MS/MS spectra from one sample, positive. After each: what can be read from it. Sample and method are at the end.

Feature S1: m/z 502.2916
(93.065,199) / (98.981,240) / (119.083,226) / (133.097,277) / (145.096,170) / (176.989,174) / (195.001,300) = C3H9NaO6P+ / (337.270,262) / (353.158,329) / (361.267,333) = C21H38NaO3+ / (377.264,248) = C21H38NaO4+ / (378.265,259) / (439.216,275) / (457.231,1000) = C21H39NaO7P+ (loss of C2H7N)
Annotation: Best ion formula, uncertain: C23H46NNaO7P+. This ion alone may not settle the call. RT = 6.5 min

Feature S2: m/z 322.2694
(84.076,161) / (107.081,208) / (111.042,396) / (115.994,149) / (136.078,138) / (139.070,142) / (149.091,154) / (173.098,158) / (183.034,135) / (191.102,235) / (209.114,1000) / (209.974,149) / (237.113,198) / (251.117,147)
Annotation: Best ion formula, uncertain: C18H37NNaO2+. This ion alone may not settle the call. Some main peaks are unassigned, so the spectrum may be mixed. RT = 6.6 min

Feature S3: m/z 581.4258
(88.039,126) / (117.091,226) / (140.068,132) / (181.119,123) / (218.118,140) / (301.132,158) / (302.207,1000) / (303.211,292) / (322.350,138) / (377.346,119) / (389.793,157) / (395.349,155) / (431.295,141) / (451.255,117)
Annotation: Small ions: 88.039 C3H6NO2+. Formula: undetermined. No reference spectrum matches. RT = 8.1 min

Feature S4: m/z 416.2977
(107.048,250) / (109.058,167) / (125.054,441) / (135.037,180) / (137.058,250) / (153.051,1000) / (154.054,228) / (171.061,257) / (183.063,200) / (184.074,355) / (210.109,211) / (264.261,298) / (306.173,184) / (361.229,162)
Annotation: Formula: undetermined. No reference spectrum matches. RT = 8.7 min

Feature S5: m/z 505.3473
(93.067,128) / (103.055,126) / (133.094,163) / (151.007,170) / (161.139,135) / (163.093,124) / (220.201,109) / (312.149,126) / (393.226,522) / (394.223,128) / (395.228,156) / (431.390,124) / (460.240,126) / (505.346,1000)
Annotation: Small ions: 161.139 C6H17N4O+, 103.055 C8H7+. Formula: undetermined. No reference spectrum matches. RT = 9.5 min

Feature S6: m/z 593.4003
(167.066,146) = C7H12NaO3+ / (193.048,78) / (195.063,126) / (211.056,102) = C8H12NaO5+ / (213.073,378) / (365.190,72) = C18H30NaO6+ / (421.257,134) = C22H38NaO6+ / (479.259,182) = C24H40NaO8+ / (481.275,360) = C24H42NaO8+ / (531.361,90) = C30H52NaO6+ (loss of C2H6O2) / (533.380,203) = C30H54NaO6+ (loss of C2H4O2) / (534.380,89) / (591.385,617) / (593.400,1000) = precursor
Annotation: Ion C32H58NaO8+, likely [M+Na]+ of C32H58O8; structure open. RT = 10.1 min.
Possible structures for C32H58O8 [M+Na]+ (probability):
  tris(2-ethylhexyl) 2-acetyloxypropane-1,2,3-tricarboxylate, CCCCC(CC)COC(=O)CC(CC(=O)OCC(CC)CCCC)(OC(C)=O)C(=O)OCC(CC)CCCC: 0.48
  CC(=O)OC(CC(=O)OCCCCCC(C)C)(CC(=O)OCCCCCC(C)C)C(=O)OCCCCCC(C)C: 0.03
  something else: 0.49

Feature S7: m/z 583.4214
(62.933,48) / (92.052,50) / (103.051,53) / (122.065,50) / (124.083,48) / (151.072,127) / (161.058,166) = C10H9O2+ / (162.059,72) / (179.068,254) / (189.055,64) = C11H9O3+ / (197.078,93) / (207.064,242) = C11H11O4+ / (225.074,1000) = C11H13O5+ / (226.075,181)
Annotation: Best ion formula, uncertain: C33H59O8+. This ion alone may not settle the call. RT = 10.3 min

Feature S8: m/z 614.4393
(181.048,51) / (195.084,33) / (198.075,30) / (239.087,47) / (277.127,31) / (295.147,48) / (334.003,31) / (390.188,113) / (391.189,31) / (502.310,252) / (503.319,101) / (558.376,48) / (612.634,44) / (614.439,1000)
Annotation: Precursor loses C4H8 to 558.376. Formula: undetermined. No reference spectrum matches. RT = 10.5 min

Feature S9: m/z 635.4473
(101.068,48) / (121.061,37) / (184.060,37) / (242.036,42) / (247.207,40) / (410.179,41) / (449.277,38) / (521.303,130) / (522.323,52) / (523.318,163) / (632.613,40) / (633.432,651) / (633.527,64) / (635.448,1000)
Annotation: Best ion formula, uncertain: C35H64NaO8+. This ion alone may not settle the call. RT = 10.9 min

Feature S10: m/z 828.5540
(101.069,155) / (103.048,151) / (184.068,716) / (279.085,151) / (316.155,238) = C18H22NO4+ / (334.164,419) / (374.154,221) = C27H20NO+ / (375.293,153) / (631.603,164) / (645.488,249) / (648.620,162) / (770.473,175) = C44H69NO8P+ (loss of C4H10) / (770.540,183) = C46H77NO6P+ (loss of C2H2O2) / (828.557,1000) = precursor
Annotation: Best ion formula, uncertain: C48H79NO8P+. RT = 11.0 min

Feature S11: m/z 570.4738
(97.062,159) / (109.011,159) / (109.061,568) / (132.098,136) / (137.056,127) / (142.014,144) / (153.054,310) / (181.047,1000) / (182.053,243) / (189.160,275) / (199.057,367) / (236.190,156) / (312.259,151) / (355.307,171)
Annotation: Best ion formula, uncertain: C33H64NO6+. Some main peaks are unassigned, so the spectrum may be mixed. RT = 11.7 min

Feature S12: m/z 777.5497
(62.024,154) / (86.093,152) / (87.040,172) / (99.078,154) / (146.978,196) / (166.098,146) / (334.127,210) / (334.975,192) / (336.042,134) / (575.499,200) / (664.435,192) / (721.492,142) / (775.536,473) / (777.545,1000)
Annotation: Formula: undetermined. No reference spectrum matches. RT = 12.3 min

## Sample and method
Organism listed for the study: Homo sapiens
Instrument: maXis
Preparation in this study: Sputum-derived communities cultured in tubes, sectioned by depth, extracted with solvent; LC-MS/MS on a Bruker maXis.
Study design: Cultured microbial communities from cystic fibrosis sputum were grown in tubes and sectioned along an oxygen gradient. Tubes were treated with antibiotics (tobramycin) or left untreated, and sections were profiled by LC-MS.
Material: sputum culture section
Data set: 3D WinCF Tubes
